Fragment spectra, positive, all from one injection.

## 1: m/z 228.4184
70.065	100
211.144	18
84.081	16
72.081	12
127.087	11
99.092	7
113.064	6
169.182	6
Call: No confident formula. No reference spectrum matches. RT = 13.3 min CE 50.

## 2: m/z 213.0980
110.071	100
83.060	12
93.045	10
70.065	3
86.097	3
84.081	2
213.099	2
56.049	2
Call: [M+H]+ of C8H12N4O3; probably Histidylglycine, NC(Cc1c[nH]cn1)C(=O)NCC(=O)O or a near isomer. (p = 0.71). RT = 13.3 min CE 50.
Peaks:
- 213.099: C8H13N4O3+ (precursor)
- 110.071: C5H8N3+
- 93.045: C5H5N2+
- 83.060: C4H7N2+
Possible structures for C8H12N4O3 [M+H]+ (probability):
- Histidylglycine, NC(Cc1c[nH]cn1)C(=O)NCC(=O)O 0.71
- other 0.29

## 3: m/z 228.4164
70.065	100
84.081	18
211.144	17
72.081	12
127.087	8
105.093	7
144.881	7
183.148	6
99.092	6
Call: No confident formula. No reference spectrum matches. RT = 13.3 min CE 50.

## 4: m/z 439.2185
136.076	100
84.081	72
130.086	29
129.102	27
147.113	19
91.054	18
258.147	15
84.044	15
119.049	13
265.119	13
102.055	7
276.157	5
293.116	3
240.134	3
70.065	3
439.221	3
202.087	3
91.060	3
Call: [M+H]+ of C20H30N4O7; probably Tyr-Glu-Lys, NCCCCC(NC(=O)C(CCC(=O)O)NC(=O)C(N)Cc1ccc(O)cc1)C(=O)O or a near isomer. (p = 0.71). RT = 13.3 min CE 50.
Peaks:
- 439.221: C20H31N4O7+ (precursor)
- 265.119: C13H17N2O4+
- 147.113: C6H15N2O2+
- 136.076: C8H10NO+
- 130.086: C6H12NO2+
- 129.102: C6H13N2O+
- 119.049: C8H7O+
- 102.055: C4H8NO2+
- 91.054: C7H7+
- 84.081: C5H10N+
- 84.044: C4H6NO+
Possible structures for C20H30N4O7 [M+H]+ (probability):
- Tyr-Glu-Lys, NCCCCC(NC(=O)C(CCC(=O)O)NC(=O)C(N)Cc1ccc(O)cc1)C(=O)O 0.71
- other 0.29

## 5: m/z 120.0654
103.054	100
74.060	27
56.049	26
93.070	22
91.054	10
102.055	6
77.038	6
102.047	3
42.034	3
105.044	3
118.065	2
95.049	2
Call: Composition C4H10NO3+; not identified further. The spectrum may be mixed. RT = 13.3 min CE 50.

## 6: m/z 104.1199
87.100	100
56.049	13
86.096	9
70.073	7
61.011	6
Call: No confident formula. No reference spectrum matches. The spectrum may be mixed. RT = 13.3 min CE 50.

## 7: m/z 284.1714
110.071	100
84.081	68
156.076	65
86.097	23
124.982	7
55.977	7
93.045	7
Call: [M+H]+ of C12H21N5O3; probably lysylhistidine, NCCCCC(N)C(=O)NC(Cc1cnc[nH]1)C(=O)O or a near isomer. Class: Carboxylic acids and derivatives. (p = 0.71). RT = 13.3 min CE 50.
Peaks:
- 156.076: C6H10N3O2+
- 110.071: C5H8N3+
- 93.045: C5H5N2+
- 86.097: C5H12N+
- 84.081: C5H10N+
Possible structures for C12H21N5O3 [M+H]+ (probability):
- lysylhistidine, NCCCCC(N)C(=O)NC(Cc1cnc[nH]1)C(=O)O 0.71
- other 0.29

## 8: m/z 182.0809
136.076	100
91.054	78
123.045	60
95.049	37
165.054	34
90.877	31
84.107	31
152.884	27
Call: Likely Tyrosine, NC(Cc1ccc(O)cc1)C(=O)O (C9H11NO3, [M+H]+). Class: Carboxylic acids and derivatives. (p = 0.88). RT = 13.3 min CE 50.
Peaks:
- 165.054: C9H9O3+ (NH3 lost)
- 136.076: C8H10NO+ tyrosine immonium
- 123.045: C7H7O2+ (C2H5NO lost)
- 95.049: C6H7O+ (*c1ccc(O)cc1)
- 91.054: C7H7+ benzyl/tropylium
Possible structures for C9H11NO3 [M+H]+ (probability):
- Tyrosine, NC(Cc1ccc(O)cc1)C(=O)O 0.88
- other 0.12

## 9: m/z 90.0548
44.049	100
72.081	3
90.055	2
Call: Tentatively Alanine, CC(N)C(=O)O (C3H7NO2, [M+H]+). Class: Carboxylic acids and derivatives. (p = 0.51). RT = 13.3 min CE 50.
Peaks:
- 90.055: C3H8NO2+ (precursor)
- 44.049: C2H6N+ (CH2O2 lost)
Possible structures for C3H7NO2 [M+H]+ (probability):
- Alanine, CC(N)C(=O)O 0.51
- Sarcosine, CNCC(=O)O 0.13
- other 0.36

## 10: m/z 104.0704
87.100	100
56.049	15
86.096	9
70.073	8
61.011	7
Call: C4H10NO2+; most likely C4H9NO2 as [M+H]+. No structure assigned. Some main peaks are unassigned, so the spectrum may be mixed. The spectrum may be mixed. RT = 13.3 min CE 50.

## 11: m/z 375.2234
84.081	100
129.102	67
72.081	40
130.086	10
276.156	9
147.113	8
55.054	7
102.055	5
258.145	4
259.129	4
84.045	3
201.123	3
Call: C16H31N4O6+; most likely C16H30N4O6 as [M+H]+. No structure assigned. (p = 0.96). RT = 13.3 min CE 50.
Peaks:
- 276.156: C11H22N3O5+ (C5H9NO lost)
- 258.145: C11H20N3O4+
- 147.113: C6H15N2O2+
- 130.086: C6H12NO2+
- 129.102: C6H13N2O+
- 102.055: C4H8NO2+
- 84.081: C5H10N+
- 72.081: C4H10N+
- 55.054: C4H7+
Possible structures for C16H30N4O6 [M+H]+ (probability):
- Lys-Glu-Val, CC(C)C(NC(=O)C(CCC(=O)O)NC(=O)C(N)CCCCN)C(=O)O 0.30
- Glu-Lys-Val, CC(C)C(NC(=O)C(CCCCN)NC(=O)C(N)CCC(=O)O)C(=O)O 0.04
- other 0.66

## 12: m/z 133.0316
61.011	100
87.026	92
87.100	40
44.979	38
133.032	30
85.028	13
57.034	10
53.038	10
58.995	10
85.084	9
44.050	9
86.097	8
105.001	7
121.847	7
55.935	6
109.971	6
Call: C5H9O2S+; most likely C5H8O2S as [M+H]+. No structure assigned. (p = 0.72). RT = 13.3 min CE 50.
Peaks:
- 133.032: C5H9O2S+ (precursor)
- 105.001: C3H5O2S+ (C2H4 lost)
- 87.026: C4H7S+ (CH2O2 lost)
- 85.028: C4H5O2+ (CH4S lost)
- 61.011: C2H5S+ (C3H4O2 lost)
- 58.995: C2H3S+ (C3H6O2 lost)
- 57.034: C3H5O+ (C2H4OS lost)
- 53.038: C4H5+ (CH4O2S lost)
- 44.979: CHS+ (C4H8O2 lost)
Possible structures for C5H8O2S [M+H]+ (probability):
- 3-methylsulfanyloxolan-2-one, CSC1CCOC1=O 0.19
- other 0.81

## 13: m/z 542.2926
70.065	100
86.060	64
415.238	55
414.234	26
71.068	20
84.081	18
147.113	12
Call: Tentative composition C23H40N7O8+. A better scan would help confirm this. (p = 0.71). RT = 13.3 min CE 50.
Peaks:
- 414.234: C18H32N5O6+
- 147.113: C6H15N2O2+
- 86.060: C4H8NO+
- 84.081: C5H10N+
- 70.065: C4H8N+

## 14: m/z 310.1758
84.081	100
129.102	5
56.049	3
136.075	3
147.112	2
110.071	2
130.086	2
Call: Tentatively H-Lys-Tyr-OH, NCCCCC(N)C(=O)NC(Cc1ccc(O)cc1)C(=O)O or a related isomer (C15H23N3O4, [M+H]+). Class: Carboxylic acids and derivatives. (p = 0.52). RT = 13.3 min CE 50.
Peaks:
- 129.102: C6H13N2O+
- 84.081: C5H10N+
Possible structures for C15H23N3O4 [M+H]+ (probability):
- H-Lys-Tyr-OH, NCCCCC(N)C(=O)NC(Cc1ccc(O)cc1)C(=O)O 0.39
- tyrosyllysine, NCCCCC(NC(=O)C(N)Cc1ccc(O)cc1)C(=O)O 0.07
- other 0.54

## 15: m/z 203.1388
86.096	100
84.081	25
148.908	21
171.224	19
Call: C9H19N2O3+; most likely C9H18N2O3 as [M+H]+. No structure assigned. (p = 0.77). RT = 13.3 min CE 50.
Peaks:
- 86.096: C5H12N+
- 84.081: C5H10N+
Possible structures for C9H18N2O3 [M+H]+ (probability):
- Leu-ala, CC(C)CC(N)C(=O)NC(C)C(=O)O 0.15
- Ala-Ile, CCC(C)C(NC(=O)C(C)N)C(=O)O 0.05
- Ala-Leu, CC(C)CC(NC(=O)C(C)N)C(=O)O 0.05
- H-ile-ala-oh, CCC(C)C(N)C(=O)NC(C)C(=O)O 0.03
- other 0.72

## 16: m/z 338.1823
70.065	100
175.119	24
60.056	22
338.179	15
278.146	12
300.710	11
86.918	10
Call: Tentatively Arginyltyrosine, N=C(N)NCCCC(N)C(=O)NC(Cc1ccc(O)cc1)C(=O)O or a related isomer (C15H23N5O4, [M+H]+). (p = 0.51). RT = 13.3 min CE 50.
Peaks:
- 338.179: C15H24N5O4+ (precursor)
- 175.119: C6H15N4O2+
- 70.065: C4H8N+
Possible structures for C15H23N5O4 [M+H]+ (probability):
- Arginyltyrosine, N=C(N)NCCCC(N)C(=O)NC(Cc1ccc(O)cc1)C(=O)O 0.31
- Kyotorphin, N=C(N)NCCCC(NC(=O)C(N)Cc1ccc(O)cc1)C(=O)O 0.03
- other 0.66

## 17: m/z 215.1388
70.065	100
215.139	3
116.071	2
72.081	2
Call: [M+H]+ of C10H18N2O3; probably H-Pro-Val-OH, CC(C)C(NC(=O)C1CCCN1)C(=O)O or a near isomer. (p = 0.78). RT = 13.3 min CE 50.
Peaks:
- 215.139: C10H19N2O3+ (precursor)
- 70.065: C4H8N+
Possible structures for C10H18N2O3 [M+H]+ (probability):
- H-Pro-Val-OH, CC(C)C(NC(=O)C1CCCN1)C(=O)O 0.78
- other 0.22

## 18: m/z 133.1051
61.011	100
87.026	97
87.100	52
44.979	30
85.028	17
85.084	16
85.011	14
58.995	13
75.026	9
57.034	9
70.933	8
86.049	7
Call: Composition C6H14NO2+; not identified further. What was isolated is the M+1 isotope of that ion. The spectrum may be mixed. RT = 13.3 min CE 50.

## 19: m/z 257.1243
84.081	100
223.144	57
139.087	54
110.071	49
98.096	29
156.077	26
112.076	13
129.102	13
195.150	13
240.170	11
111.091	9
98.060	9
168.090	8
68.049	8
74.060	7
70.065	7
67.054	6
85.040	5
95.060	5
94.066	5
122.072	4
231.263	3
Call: C10H17N4O4+; most likely C10H16N4O4 as [M+H]+. No structure assigned. A better scan would help confirm this. (p = 0.93) The spectrum may be mixed. RT = 13.4 min CE 50.
Peaks:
- 156.077: C6H10N3O2+
- 139.087: C7H11N2O+
- 129.102: C6H13N2O+
- 111.091: C6H11N2+
- 110.071: C5H8N3+
- 98.096: C6H12N+
- 98.060: C5H8NO+
- 95.060: C5H7N2+
- 94.066: C6H8N+
- 85.040: C3H5N2O+
- 84.081: C5H10N+
- 74.060: C3H8NO+
- 70.065: C4H8N+
- 68.049: C4H6N+
- 67.054: C5H7+
Possible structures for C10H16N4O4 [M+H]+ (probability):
- Thr-His, CC(O)C(N)C(=O)NC(Cc1cnc[nH]1)C(=O)O 0.21
- other 0.79

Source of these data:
Organism: Escherichia coli
MS platform: Thermo Orbitrap Exploris 240
Time: 4 h
Strain: clinical isolate
Dose: 4x MIC
Material: culture supernatant
Title: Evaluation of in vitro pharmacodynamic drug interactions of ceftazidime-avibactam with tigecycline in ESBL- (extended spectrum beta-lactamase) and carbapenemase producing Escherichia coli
